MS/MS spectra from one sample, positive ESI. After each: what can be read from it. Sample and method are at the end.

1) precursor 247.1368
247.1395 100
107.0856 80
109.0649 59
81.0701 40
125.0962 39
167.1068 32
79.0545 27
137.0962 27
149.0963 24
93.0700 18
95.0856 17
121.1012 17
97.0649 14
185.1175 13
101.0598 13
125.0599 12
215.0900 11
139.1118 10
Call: Low-mass fragments fit 139.1118 C9H15O+, 125.0962 C8H13O+, 101.0598 C5H9O2+, 97.0649 C6H9O+, 95.0856 C7H11+, 81.0701 C6H9+. Formula candidates: C12H23O3S+ (score 0.42, explains 93%). tR 0.7 min.

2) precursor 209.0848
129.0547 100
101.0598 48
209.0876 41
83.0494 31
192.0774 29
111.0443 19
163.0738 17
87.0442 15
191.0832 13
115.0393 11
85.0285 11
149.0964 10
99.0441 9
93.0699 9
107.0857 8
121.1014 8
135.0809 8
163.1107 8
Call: Low-mass fragments fit 121.1014 C9H13+, 107.0857 C8H11+, 101.0598 C5H9O2+, 93.0699 C7H9+, 87.0442 C4H7O2+. Formula candidates: C8H17O4S+ (score 0.17, explains 62%). tR 0.9 min.

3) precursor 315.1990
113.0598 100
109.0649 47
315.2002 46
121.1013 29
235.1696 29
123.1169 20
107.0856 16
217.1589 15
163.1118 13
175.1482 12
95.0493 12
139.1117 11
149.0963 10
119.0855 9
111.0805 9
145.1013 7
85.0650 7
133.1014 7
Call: Formula candidates: C17H31O3S+ (score 0.56, explains 100%). If C17H31O3S+: main product ions: 235.1696 C15H23O2+, 217.1589 C15H21O+, 175.1482 C13H19+, 163.1118 C11H15O+, 149.0963 C10H13O+, 145.1013 C11H13+, 139.1117 C9H15O+, 133.1014 C10H13+, 123.1169 C9H15+, 121.1013 C9H13+, 119.0855 C9H11+, 113.0598 C6H9O2+, 111.0805 C7H11O+, 109.0649 C7H9O+, 107.0856 C8H11+, 95.0493 C6H7O+, 85.0650 C5H9O+. tR 4.3 min.

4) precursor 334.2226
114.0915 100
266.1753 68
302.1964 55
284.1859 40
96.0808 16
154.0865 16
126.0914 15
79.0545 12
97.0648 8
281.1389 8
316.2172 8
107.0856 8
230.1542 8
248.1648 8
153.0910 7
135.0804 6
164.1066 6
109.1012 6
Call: Likely formula C16H31NO6 ([M+H]+, ion C16H32NO6+). tR 4.4 min.
Fragment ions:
  79.0545 C6H7+
  96.0808 C6H10N+
  97.0648 C6H9O+
  107.0856 C8H11+
  109.1012 C8H13+
  114.0915 C6H12NO+
  126.0914 C7H12NO+
  135.0804 C9H11O+
  153.0910 C9H13O2+
  154.0865 C8H12NO2+
  164.1066 C10H14NO+
  230.1542 C15H20NO+
  248.1648 C15H22NO2+
  266.1753 C15H24NO3+
  284.1859 C15H26NO4+
  302.1964 C15H28NO5+

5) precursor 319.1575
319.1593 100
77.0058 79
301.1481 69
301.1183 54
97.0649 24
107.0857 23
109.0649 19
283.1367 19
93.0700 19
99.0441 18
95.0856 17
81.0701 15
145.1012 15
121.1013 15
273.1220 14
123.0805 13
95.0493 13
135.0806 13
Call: Ion formula probably C15H27O5S+. Another ion of the same compound would help confirm this. tR 5.3 min.
Fragment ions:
  77.0058 C2H5OS+
  81.0701 C6H9+
  93.0700 C7H9+
  95.0493 C6H7O+
  95.0856 C7H11+
  97.0649 C6H9O+
  99.0441 C5H7O2+
  107.0857 C8H11+
  109.0649 C7H9O+
  121.1013 C9H13+
  123.0805 C8H11O+
  135.0806 C9H11O+
  145.1012 C11H13+
  283.1367 C15H23O3S+
  301.1481 C15H25O4S+
  319.1593 C15H27O5S+ precursor

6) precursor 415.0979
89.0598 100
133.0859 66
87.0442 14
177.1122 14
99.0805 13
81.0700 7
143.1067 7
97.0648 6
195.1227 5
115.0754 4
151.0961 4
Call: Low-mass fragments fit 143.1067 C8H15O2+, 133.0859 C6H13O3+, 99.0805 C6H11O+, 97.0648 C6H9O+, 89.0598 C4H9O2+, 87.0442 C4H7O2+, 81.0700 C6H9+. Possible markers: 133.0859 (polyethylene glycol unit), 89.0598 (polyethylene glycol unit). Formula candidates: C16H19N2O11+ (score 0.35, explains 88%); C12H25NaO12P+ (score 0.10, explains 91%). tR 6.0 min.

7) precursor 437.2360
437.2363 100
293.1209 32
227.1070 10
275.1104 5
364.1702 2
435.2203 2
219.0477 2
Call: Formula candidates: C24H37O5S+ (score 0.49, explains 97%); C18H38NaO10+ (score 0.32, explains 97%). tR 7.3 min.

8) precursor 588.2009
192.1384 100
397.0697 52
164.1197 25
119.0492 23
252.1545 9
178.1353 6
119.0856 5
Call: Formula candidates: C28H34N3O9S+ (score 0.16, explains 100%). tR 8.0 min.

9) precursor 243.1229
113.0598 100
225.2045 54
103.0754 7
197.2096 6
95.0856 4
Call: Low-mass fragments fit 113.0598 C6H9O2+, 103.0754 C5H11O2+. tR 8.5 min.

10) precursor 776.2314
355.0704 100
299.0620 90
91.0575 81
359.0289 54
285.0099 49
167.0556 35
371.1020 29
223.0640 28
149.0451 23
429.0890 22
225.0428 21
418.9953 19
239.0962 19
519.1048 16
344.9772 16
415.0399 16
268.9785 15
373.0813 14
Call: Low-mass fragments fit 149.0451 C5H9O5+. tR 12.0 min.

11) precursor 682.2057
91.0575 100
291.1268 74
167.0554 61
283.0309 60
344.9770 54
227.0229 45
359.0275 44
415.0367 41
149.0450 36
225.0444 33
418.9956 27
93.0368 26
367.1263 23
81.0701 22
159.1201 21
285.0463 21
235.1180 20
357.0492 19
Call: Low-mass fragments fit 149.0450 C5H9O5+, 81.0701 C6H9+. tR 12.3 min.

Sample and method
Source given for the study: environmental samples
Instrument: Q Exactive
Study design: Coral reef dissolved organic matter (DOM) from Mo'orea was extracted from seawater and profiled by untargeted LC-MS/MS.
Setting: coral reef, Mo'orea
Method: Q Exactive LC-MS/MS, PPL extract
Material: seawater DOM (PPL extract)
Study: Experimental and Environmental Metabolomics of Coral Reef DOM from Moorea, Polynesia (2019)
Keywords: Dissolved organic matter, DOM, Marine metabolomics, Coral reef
